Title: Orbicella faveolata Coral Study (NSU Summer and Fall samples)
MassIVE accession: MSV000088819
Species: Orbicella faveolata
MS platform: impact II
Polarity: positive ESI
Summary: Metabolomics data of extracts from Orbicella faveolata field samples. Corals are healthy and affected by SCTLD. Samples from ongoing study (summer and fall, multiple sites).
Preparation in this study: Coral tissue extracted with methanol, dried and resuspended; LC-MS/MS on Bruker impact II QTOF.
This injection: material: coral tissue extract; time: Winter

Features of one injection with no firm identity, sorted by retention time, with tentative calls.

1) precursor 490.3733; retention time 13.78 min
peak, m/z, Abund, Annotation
1, 86.097, 5.2, C5H12N+
2, 104.107, 100.0, C5H14NO+
3, 105.110, 6.9, 
4, 132.102, 28.0, C6H14NO2+
5, 490.373, 82.1, C26H52NO7+ (precursor)
Assignment: Likely LDGCC 16:0, CCCCCCCCCCCCCCCC(=O)OCC(O)COC(OCC[N+](C)(C)C)C(=O)[O-] or a close isomer (C26H51NO7, [M+H]+). Confidence 0.84.
Ranked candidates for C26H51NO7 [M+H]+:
  LDGCC 16:0, CCCCCCCCCCCCCCCC(=O)OCC(O)COC(OCC[N+](C)(C)C)C(=O)[O-], p=84%
  not listed, p=16%

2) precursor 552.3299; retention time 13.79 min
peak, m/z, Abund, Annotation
1, 81.070, 4.6, C6H9+
2, 83.086, 6.6, C6H11+
3, 88.040, 23.5, C3H6NO2+
4, 95.086, 7.5, C7H11+
5, 97.101, 5.9, C7H13+
6, 98.984, 16.0, H4O4P+
7, 106.050, 23.6, C3H8NO3+
8, 144.101, 7.3, C7H14NO2+
9, 155.010, 10.5, C3H8O5P+
10, 173.020, 12.7, C3H10O6P+
11, 236.149, 100.0, C10H22NO5+
12, 237.154, 11.8, 
13, 367.320, 58.6, C23H43O3+
14, 368.323, 15.2, 
15, 380.315, 7.7, C23H42NO3+
16, 447.286, 14.5, C23H44O6P+
17, 534.318, 11.9, C26H49NO8P+
18, 550.408, 41.1, 
19, 552.329, 22.3, C26H51NO9P+ (precursor)
Assignment: A weak lead: LPS 20:1, C26H50NO9P, [M+H]+. Confidence 0.65.

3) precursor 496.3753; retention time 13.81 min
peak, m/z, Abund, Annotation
1, 86.097, 24.2, C5H12N+
2, 104.107, 100.0, C5H14NO+
3, 105.111, 5.0, 
4, 125.000, 22.7, C2H6O4P+
5, 166.063, 6.2, C5H13NO3P+
6, 184.073, 60.3, 
7, 185.079, 4.7, 
8, 236.149, 31.7, 
9, 496.375, 79.2, C25H55NO6P+ (precursor)
Assignment: Probably LPC O-17:0, C25H54NO6P, as [M+H]+. Confidence 0.78.

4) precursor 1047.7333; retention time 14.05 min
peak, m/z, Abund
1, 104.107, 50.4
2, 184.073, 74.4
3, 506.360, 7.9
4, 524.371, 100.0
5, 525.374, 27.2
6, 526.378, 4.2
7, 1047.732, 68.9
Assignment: Composition C52H109N2O14P2+; not identified further.

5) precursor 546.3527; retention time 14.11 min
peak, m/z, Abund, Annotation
1, 86.097, 16.2, C5H12N+
2, 104.107, 79.9, C5H14NO+
3, 105.111, 3.5, 
4, 146.982, 27.2, C2H5NaO4P+
5, 236.149, 8.9, 
6, 341.305, 14.7, C21H41O3+
7, 487.279, 21.4, C23H45NaO7P+
8, 488.281, 5.2, 
9, 546.351, 100.0, C26H54NNaO7P+ (precursor)
Assignment: Likely formula C26H54NO7P ([M+Na]+, ion C26H54NNaO7P+). Class: Glycerophospholipids. Confidence 0.97.

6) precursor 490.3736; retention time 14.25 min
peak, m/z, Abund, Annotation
1, 86.097, 4.9, C5H12N+
2, 104.107, 100.0, C5H14NO+
3, 132.102, 21.9, C6H14NO2+
4, 236.149, 11.6, C10H22NO5+
5, 445.271, 4.6, 
6, 488.310, 8.1, 
7, 488.394, 4.5, 
8, 490.373, 64.6, C26H52NO7+ (precursor)
Assignment: Likely LDGCC 16:0, CCCCCCCCCCCCCCCC(=O)OCC(O)COC(OCC[N+](C)(C)C)C(=O)[O-] or a close isomer (C26H51NO7, [M+H]+). Confidence 0.82.
Ranked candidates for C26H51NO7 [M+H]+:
  LDGCC 16:0, CCCCCCCCCCCCCCCC(=O)OCC(O)COC(OCC[N+](C)(C)C)C(=O)[O-], p=82%
  not listed, p=18%

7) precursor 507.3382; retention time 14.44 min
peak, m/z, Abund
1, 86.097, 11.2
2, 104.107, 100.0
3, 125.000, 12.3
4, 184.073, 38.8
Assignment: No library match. Formula: undetermined. By mass alone: 104.107 C5H14NO+, 86.097 C5H12N+.

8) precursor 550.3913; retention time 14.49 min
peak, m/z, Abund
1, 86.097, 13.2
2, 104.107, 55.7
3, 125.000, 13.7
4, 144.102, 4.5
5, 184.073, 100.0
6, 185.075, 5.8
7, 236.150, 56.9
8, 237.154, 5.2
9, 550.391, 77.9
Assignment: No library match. Formula: undetermined. By mass alone: 104.107 C5H14NO+, 86.097 C5H12N+.

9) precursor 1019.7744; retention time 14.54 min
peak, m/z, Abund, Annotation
1, 104.107, 82.2, C5H14NO+
2, 105.110, 4.9, 
3, 184.073, 7.1, 
4, 510.390, 100.0, C26H57NO6P+
5, 511.394, 27.7, 
6, 512.396, 4.5, 
7, 1019.772, 65.5, C52H113N2O12P2+ (precursor)
Assignment: Best ion formula, uncertain: C52H113N2O12P2+. Confidence 0.87.

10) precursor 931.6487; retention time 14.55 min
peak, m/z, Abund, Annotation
1, 155.010, 5.7, C3H8O5P+
2, 294.314, 33.8, C20H40N+
3, 295.318, 6.9, 
4, 312.325, 17.6, C20H42NO+
5, 392.291, 4.1, C20H43NO4P+
6, 448.318, 9.6, C23H47NO5P+
7, 466.328, 100.0, C23H49NO6P+
8, 467.331, 26.0, 
9, 468.337, 4.6, 
10, 931.647, 9.7, C46H97N2O12P2+ (precursor)
Assignment: Best ion formula, uncertain: C46H97N2O12P2+. Confidence 0.80.

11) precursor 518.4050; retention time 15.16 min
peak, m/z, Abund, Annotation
1, 104.107, 100.0, C5H14NO+
2, 105.110, 4.7, 
3, 132.102, 19.5, C6H14NO2+
4, 518.404, 38.7, C28H56NO7+ (precursor)
Assignment: Tentatively LDGCC 18:0, CCCCCCCCCCCCCCCCCC(=O)OCC(O)COC(OCC[N+](C)(C)C)C(=O)[O-] or a related isomer (C28H55NO7, [M+H]+). Confidence 0.61.
Ranked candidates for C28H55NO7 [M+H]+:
  LDGCC 18:0, CCCCCCCCCCCCCCCCCC(=O)OCC(O)COC(OCC[N+](C)(C)C)C(=O)[O-], p=61%
  not listed, p=39%

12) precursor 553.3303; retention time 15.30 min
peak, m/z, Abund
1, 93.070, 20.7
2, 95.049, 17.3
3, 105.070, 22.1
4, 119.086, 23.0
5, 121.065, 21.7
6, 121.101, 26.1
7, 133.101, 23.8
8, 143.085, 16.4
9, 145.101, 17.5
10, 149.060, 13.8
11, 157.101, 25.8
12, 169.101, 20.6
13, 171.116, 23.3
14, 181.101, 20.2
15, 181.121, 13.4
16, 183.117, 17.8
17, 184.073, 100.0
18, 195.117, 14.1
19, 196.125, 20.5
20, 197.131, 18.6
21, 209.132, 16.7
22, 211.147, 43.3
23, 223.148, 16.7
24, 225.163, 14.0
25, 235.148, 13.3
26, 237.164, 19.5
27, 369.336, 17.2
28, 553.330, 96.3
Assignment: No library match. Tentative formulas, best first: C37H45O4+ (96% of fragment height). The first would be C37H44O4 as [M+H]+. If C37H45O4+: main product ions: 237.164 C18H21+, 235.148 C18H19+, 225.163 C17H21+, 223.148 C17H19+, 211.147 C16H19+, 209.132 C16H17+, 197.131 C15H17+, 195.117 C15H15+, 183.117 C14H15+, 181.101 C14H13+, 171.116 C13H15+, 169.101 C13H13+, 157.101 C12H13+, 149.060 C9H9O2+, 145.101 C11H13+, 143.085 C11H11+, 133.101 C10H13+, 121.101 C9H13+, 121.065 C8H9O+, 119.086 C9H11+, 105.070 C8H9+, 95.049 C6H7O+, 93.070 C7H9+.

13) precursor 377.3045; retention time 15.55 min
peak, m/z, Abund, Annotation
1, 81.070, 3.9, C6H9+
2, 93.070, 4.5, C7H9+
3, 95.085, 8.0, C7H11+
4, 107.086, 4.0, C8H11+
5, 109.065, 11.2, C7H9O+
6, 109.101, 4.5, C8H13+
7, 119.085, 3.3, C9H11+
8, 123.080, 69.6, C8H11O+
9, 124.084, 4.9, 
10, 134.097, 3.2, 
11, 135.080, 8.8, C9H11O+
12, 137.096, 3.6, C9H13O+
13, 179.143, 79.4, C12H19O+
14, 180.145, 8.7, 
15, 321.242, 9.7, C20H33O3+
16, 377.304, 100.0, C24H41O3+ (precursor)
Assignment: Likely formula C24H40O3 ([M+H]+, ion C24H41O3+). Confidence 0.83.
Ranked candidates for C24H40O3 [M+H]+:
  CCCCCc1oc(C=CCCCCCCCCCCC(=O)O)c(C)c1C (in silico), p=14%
  not listed, p=86%

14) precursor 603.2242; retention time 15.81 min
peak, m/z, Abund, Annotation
1, 93.070, 2.2, C7H9+
2, 104.107, 6.2, C5H14NO+
3, 107.085, 3.0, C8H11+
4, 109.101, 2.4, C8H13+
5, 119.086, 2.6, C9H11+
6, 121.100, 2.8, C9H13+
7, 133.101, 2.6, C10H13+
8, 145.101, 3.3, C11H13+
9, 146.980, 3.8, C3HNO6+•
10, 157.101, 2.4, C12H13+
11, 183.117, 2.3, C14H15+
12, 184.073, 2.5, 
13, 221.153, 4.2, 
14, 483.182, 2.8, 
15, 484.190, 3.9, C33H26NO3+
16, 488.219, 3.6, C33H30NO3+
17, 497.196, 3.0, 
18, 498.205, 29.4, 
19, 499.211, 30.2, 
20, 500.216, 12.0, 
21, 527.209, 21.3, C33H27N4O3+
22, 528.212, 6.8, 
23, 529.188, 4.0, C32H25N4O4+
24, 601.407, 11.8, 
25, 603.223, 100.0, C35H31N4O6+ (precursor)
Assignment: Best ion formula, uncertain: C35H31N4O6+. Confidence 0.57.
Ranked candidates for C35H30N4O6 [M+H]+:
  C=CC1=C(C)C2=NC1=CC1=C(C)C3=C(O)C(O)(C(=O)OC)C(=C4N=C(C=c5[nH]c(c(C=C)c5C)=C2)C(C)=C4C=CC(=O)O)C3=N1, p=46%
  not listed, p=54%

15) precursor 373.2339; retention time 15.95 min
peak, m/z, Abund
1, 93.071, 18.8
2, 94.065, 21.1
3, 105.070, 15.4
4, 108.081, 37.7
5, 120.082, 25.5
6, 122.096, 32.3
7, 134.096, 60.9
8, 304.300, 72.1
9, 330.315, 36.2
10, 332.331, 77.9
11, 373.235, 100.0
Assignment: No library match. Formula: undetermined. By mass alone: 134.096 C9H12N+, 122.096 C8H12N+, 108.081 C7H10N+, 105.070 C8H9+, 94.065 C6H8N+, 93.071 C7H9+.

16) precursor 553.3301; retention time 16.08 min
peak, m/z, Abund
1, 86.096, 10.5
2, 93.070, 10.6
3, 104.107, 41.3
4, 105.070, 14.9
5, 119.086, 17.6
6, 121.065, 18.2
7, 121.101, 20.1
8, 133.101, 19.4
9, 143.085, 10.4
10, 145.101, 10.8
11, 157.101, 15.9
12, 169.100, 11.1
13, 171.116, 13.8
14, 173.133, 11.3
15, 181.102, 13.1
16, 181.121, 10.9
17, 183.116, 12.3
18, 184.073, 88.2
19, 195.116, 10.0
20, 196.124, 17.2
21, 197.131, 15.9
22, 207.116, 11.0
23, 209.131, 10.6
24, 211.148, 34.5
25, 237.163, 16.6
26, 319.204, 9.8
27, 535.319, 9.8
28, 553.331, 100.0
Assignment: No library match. Formula: undetermined. Losses from the precursor: H2O to 535.319. By mass alone: 173.133 C13H17+, 171.116 C13H15+, 157.101 C12H13+, 145.101 C11H13+, 143.085 C11H11+, 133.101 C10H13+, 121.101 C9H13+, 119.086 C9H11+, 105.070 C8H9+, 104.107 C5H14NO+, 93.070 C7H9+, 86.096 C5H12N+.

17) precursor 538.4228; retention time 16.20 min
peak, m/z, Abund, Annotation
1, 86.097, 17.9, C5H12N+
2, 104.107, 100.0, C5H14NO+
3, 105.110, 6.0, 
4, 124.999, 19.3, C2H6O4P+
5, 166.063, 4.1, C5H13NO3P+
6, 184.073, 46.1, 
7, 538.421, 75.1, C28H61NO6P+ (precursor)
Assignment: Likely formula C28H60NO6P ([M+H]+, ion C28H61NO6P+). Class: Glycerophospholipids. Confidence 0.87.

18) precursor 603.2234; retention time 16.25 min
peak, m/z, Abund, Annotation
1, 184.074, 1.9, 
2, 444.232, 2.5, C32H30NO+
3, 471.219, 3.1, 
4, 482.211, 2.8, C34H28NO2+
5, 484.188, 3.0, C28H26N3O5+
6, 488.222, 3.1, C33H30NO3+
7, 497.197, 3.4, 
8, 498.205, 27.1, C34H28NO3+
9, 499.212, 25.2, 
10, 500.218, 9.2, 
11, 526.200, 2.1, 
12, 527.207, 18.5, C33H27N4O3+
13, 528.211, 7.7, 
14, 529.189, 4.2, C32H25N4O4+
15, 543.203, 2.8, C33H27N4O4+
16, 603.223, 100.0, C35H31N4O6+ (precursor)
Assignment: Best ion formula, uncertain: C35H31N4O6+. Confidence 0.57.
Ranked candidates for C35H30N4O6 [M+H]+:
  C=CC1=C(C)C2=NC1=CC1=C(C)C3=C(O)C(O)(C(=O)OC)C(=C4N=C(C=c5[nH]c(c(C=C)c5C)=C2)C(C)=C4C=CC(=O)O)C3=N1, p=46%
  not listed, p=54%

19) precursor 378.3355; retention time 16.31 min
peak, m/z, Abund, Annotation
1, 81.070, 5.5, C6H9+
2, 91.055, 4.7, C7H7+
3, 93.070, 8.2, C7H9+
4, 94.065, 45.2, C6H8N+
5, 96.080, 13.4, C6H10N+
6, 108.081, 7.4, C7H10N+
7, 120.081, 10.3, C8H10N+
8, 121.088, 6.4, 
9, 122.059, 4.7, 
10, 122.096, 18.4, C8H12N+
11, 134.096, 14.5, C9H12N+
12, 136.076, 5.1, C8H10NO+
13, 136.111, 5.3, 
14, 137.082, 15.2, 
15, 138.091, 12.5, C8H12NO+
16, 140.070, 62.7, C7H10NO2+
17, 141.073, 5.8, 
18, 150.091, 11.4, C9H12NO+
19, 179.142, 7.0, 
20, 304.299, 12.7, C21H38N+
21, 305.300, 5.7, 
22, 330.314, 7.0, C23H40N+
23, 332.330, 42.5, C23H42N+
24, 333.334, 10.7, 
25, 360.325, 13.4, C24H42NO+
26, 376.319, 51.6, 
27, 378.335, 100.0, C24H44NO2+ (precursor)
Assignment: Likely formula C24H43NO2 ([M+H]+, ion C24H44NO2+). Confidence 0.87.
